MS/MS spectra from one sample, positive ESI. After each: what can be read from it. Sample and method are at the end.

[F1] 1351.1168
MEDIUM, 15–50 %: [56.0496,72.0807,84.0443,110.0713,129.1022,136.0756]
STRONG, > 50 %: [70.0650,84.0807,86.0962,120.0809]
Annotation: Small ions: 136.0756 C8H10NO+, 129.1022 C6H13N2O+, 120.0809 C8H10N+, 110.0713 C5H8N3+, 86.0962 C5H12N+, 84.0807 C5H10N+, 84.0443 C4H6NO+, 72.0807 C4H10N+, 70.0650 C4H8N+, 56.0496 C3H6N+. No confident formula. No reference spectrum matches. Retention time: 339 s.

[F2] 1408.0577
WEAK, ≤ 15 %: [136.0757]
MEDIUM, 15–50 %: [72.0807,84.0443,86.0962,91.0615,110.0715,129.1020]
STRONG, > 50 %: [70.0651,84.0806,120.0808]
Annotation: Small ions: 136.0757 C8H10NO+, 129.1020 C6H13N2O+, 120.0808 C8H10N+, 110.0715 C5H8N3+, 86.0962 C5H12N+, 84.0806 C5H10N+, 84.0443 C4H6NO+, 72.0807 C4H10N+, 70.0651 C4H8N+. No confident formula. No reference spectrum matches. Retention time: 341 s.

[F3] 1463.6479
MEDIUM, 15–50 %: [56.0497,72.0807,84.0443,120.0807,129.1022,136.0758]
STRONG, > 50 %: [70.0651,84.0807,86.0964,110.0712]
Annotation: Small ions: 136.0758 C8H10NO+, 129.1022 C6H13N2O+, 120.0807 C8H10N+, 110.0712 C5H8N3+, 86.0964 C5H12N+, 84.0807 C5H10N+, 84.0443 C4H6NO+, 72.0807 C4H10N+, 70.0651 C4H8N+, 56.0497 C3H6N+. No confident formula. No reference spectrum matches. Retention time: 342 s.

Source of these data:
Species: Mus musculus
MS platform: Q Exactive
Extract: 70% methanol
Genotype: wild type
Material: blood serum
Study: BAAT knockout mouse metabolome
MassIVE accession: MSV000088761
